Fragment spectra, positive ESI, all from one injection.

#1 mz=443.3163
97.992 = 4
113.023 = 15 (C5H5O3+)
131.033 = 8 (C5H7O4+)
145.853 = 5
167.070 = 100 (C9H11O3+)
201.779 = 4
270.933 = 4
304.858 = 5
425.301 = 27
443.316 = 48 (precursor)
Result: Ion formula C28H43O4+; adduct and structure open. A better scan would help confirm this. (p = 0.98). Retention time: 17.7 min.

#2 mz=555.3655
144.102 = 5
148.858 = 3
181.080 = 4
293.903 = 3
325.183 = 3
495.344 = 21 (C30H48NaO4+ (C2H4O2 lost))
555.365 = 100 (precursor)
Result: Tentative composition C32H52NaO6+. (p = 0.76). Retention time: 17.8 min.

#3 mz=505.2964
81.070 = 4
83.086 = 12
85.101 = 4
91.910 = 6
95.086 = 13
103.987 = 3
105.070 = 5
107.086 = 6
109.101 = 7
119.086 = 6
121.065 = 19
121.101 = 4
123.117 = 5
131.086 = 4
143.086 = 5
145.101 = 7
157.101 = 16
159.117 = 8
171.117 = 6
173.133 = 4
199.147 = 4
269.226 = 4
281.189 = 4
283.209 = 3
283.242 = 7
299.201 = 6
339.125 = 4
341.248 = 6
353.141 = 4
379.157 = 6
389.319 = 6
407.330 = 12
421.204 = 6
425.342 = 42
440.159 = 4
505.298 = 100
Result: Ranked ion formulas (unconfirmed): C29H45O5S+ (92% of fragment height). Fragments with one fitting formula: 173.133 C13H17+, 171.117 C13H15+, 159.117 C12H15+, 157.101 C12H13+, 145.101 C11H13+, 143.086 C11H11+, 131.086 C10H11+, 123.117 C9H15+, 121.101 C9H13+, 119.086 C9H11+, 109.101 C8H13+, 107.086 C8H11+, 105.070 C8H9+, 95.086 C7H11+, 85.101 C6H13+, 83.086 C6H11+, 81.070 C6H9+. Retention time: 17.9 min.

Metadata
Source: Fusarium culmorum
Instrument: Q-Exactive
Preparation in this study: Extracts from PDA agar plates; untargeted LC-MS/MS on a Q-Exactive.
Sample metadata: medium: PDA agar; treatment: monoculture
Data set: Fusarium - Serratia Interaction
MassIVE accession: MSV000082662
